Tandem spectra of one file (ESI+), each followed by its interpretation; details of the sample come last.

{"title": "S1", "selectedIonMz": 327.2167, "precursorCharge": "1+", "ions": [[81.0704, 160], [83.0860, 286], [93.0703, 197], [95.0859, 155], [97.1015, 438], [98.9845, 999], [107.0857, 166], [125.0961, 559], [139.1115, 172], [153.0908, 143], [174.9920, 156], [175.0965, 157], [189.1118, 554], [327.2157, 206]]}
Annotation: Ion formula probably C18H31O5+. Confidence 0.82. Retention 283 s.
Peak formulas, by exact mass: 81.0704 = C6H9+; 83.0860 = C6H11+; 93.0703 = C7H9+; 95.0859 = C7H11+; 97.1015 = C7H13+; 107.0857 = C8H11+; 125.0961 = C8H13O+; 139.1115 = C9H15O+ (C9H16O4 lost); 153.0908 = C9H13O2+ (C9H18O3 lost); 175.0965 = C8H15O4+ (C10H16O lost); 189.1118 = C9H17O4+ (C9H14O lost); 327.2157 = C18H31O5+ (precursor)

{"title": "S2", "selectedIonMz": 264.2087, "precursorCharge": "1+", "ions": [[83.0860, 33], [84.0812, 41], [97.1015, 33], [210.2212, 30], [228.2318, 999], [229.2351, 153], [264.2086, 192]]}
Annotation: Ion formula probably C14H31ClNO+. Confidence 0.57. Retention 284 s.
Peak formulas, by exact mass: 84.0812 = C5H10N+ (C9H21ClO lost); 228.2318 = C14H30NO+ (HCl lost); 264.2086 = C14H31ClNO+ (precursor)

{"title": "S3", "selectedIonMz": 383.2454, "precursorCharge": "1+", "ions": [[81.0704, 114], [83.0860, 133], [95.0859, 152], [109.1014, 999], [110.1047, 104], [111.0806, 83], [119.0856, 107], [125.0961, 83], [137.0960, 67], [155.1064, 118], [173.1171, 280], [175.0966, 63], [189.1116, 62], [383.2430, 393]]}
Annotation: Ion formula probably C21H35O6+. Confidence 0.73. Retention 287 s.
Peak formulas, by exact mass: 81.0704 = C6H9+; 83.0860 = C6H11+; 95.0859 = C7H11+; 109.1014 = C8H13+; 111.0806 = C7H11O+; 119.0856 = C9H11+; 125.0961 = C8H13O+; 137.0960 = C9H13O+; 155.1064 = C9H15O2+; 173.1171 = C9H17O3+; 175.0966 = C8H15O4+; 189.1116 = C9H17O4+ (C12H18O2 lost); 383.2430 = C21H35O6+ (precursor)

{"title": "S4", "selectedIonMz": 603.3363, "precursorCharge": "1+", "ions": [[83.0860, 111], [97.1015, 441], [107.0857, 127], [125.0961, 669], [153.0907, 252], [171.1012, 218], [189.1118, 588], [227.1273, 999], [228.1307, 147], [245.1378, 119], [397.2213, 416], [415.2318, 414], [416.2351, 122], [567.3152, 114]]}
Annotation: Ion formula probably C30H51O12+. Retention 292 s.
Peak formulas, by exact mass: 83.0860 = C6H11+; 97.1015 = C7H13+; 107.0857 = C8H11+; 125.0961 = C8H13O+; 153.0907 = C9H13O2+; 171.1012 = C9H15O3+; 189.1118 = C9H17O4+; 227.1273 = C12H19O4+; 245.1378 = C12H21O5+; 397.2213 = C21H33O7+; 415.2318 = C21H35O8+ (C9H16O4 lost); 567.3152 = C30H47O10+ (2 H2O lost)

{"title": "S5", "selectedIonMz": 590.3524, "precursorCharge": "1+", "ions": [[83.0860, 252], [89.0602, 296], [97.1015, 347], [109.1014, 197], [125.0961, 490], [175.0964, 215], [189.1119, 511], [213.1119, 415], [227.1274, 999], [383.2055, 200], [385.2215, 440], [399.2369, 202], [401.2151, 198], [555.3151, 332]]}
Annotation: Ion formula probably C29H52NO11+. This scan alone may not settle the call. Confidence 0.62. Retention 301 s.
Peak formulas, by exact mass: 83.0860 = C6H11+; 89.0602 = C4H9O2+; 97.1015 = C7H13+; 109.1014 = C8H13+; 125.0961 = C8H13O+; 175.0964 = C8H15O4+; 189.1119 = C9H17O4+; 213.1119 = C11H17O4+; 227.1274 = C12H19O4+; 383.2055 = C20H31O7+; 385.2215 = C20H33O7+; 399.2369 = C21H35O7+ (C8H17NO4 lost); 401.2151 = C20H33O8+ (C9H19NO3 lost); 555.3151 = C29H47O10+ (H2O + NH3 lost)

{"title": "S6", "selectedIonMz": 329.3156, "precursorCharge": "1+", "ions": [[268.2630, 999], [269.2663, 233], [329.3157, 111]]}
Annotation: Tentatively N,N-dimethyl-3-(tetradecanoylamino)propan-1-amine oxide, CCCCCCCCCCCCCC(=O)NCCC[N+](C)(C)[O-] or a related isomer (C19H40N2O2, [M+H]+). Likely class: Fatty Acyls. Confidence 0.52. Retention 301 s.
Peak formulas, by exact mass: 268.2630 = C17H34NO+ (C2H7NO lost); 329.3157 = C19H41N2O2+ (precursor)
Structure candidates for C19H40N2O2 [M+H]+, most likely first: N,N-dimethyl-3-(tetradecanoylamino)propan-1-amine oxide, CCCCCCCCCCCCCC(=O)NCCC[N+](C)(C)[O-]: 0.48; other: 0.52

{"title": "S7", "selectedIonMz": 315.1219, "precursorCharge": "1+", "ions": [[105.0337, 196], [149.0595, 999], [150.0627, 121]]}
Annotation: [M+H]+ of C18H18O5; probably Diethylene glycol dibenzoate, O=C(OCCOCCOC(=O)c1ccccc1)c1ccccc1 or a near isomer. Confidence 0.89. Retention 302 s.
Peak formulas, by exact mass: 105.0337 = C7H5O+; 149.0595 = C9H9O2+ (C9H10O3 lost)
Structure candidates for C18H18O5 [M+H]+, most likely first: Diethylene glycol dibenzoate, O=C(OCCOCCOC(=O)c1ccccc1)c1ccccc1: 0.42; other: 0.58

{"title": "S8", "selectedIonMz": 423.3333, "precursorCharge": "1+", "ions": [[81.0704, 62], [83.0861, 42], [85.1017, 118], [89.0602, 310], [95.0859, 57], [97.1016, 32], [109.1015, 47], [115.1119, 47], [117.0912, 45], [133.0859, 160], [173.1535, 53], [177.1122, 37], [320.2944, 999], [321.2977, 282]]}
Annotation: Ion formula probably C22H47O7+. This ion alone may not settle the call. Retention 307 s.

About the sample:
Source given for the study: environmental samples
Acquired on: Q Exactive
Study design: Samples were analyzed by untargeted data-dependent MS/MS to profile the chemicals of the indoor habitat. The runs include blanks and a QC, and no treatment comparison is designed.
Setting: roommates apartment
Extract: 50% ethanol swab
Material: surface swab
Study: MS Human Habitat Group 4
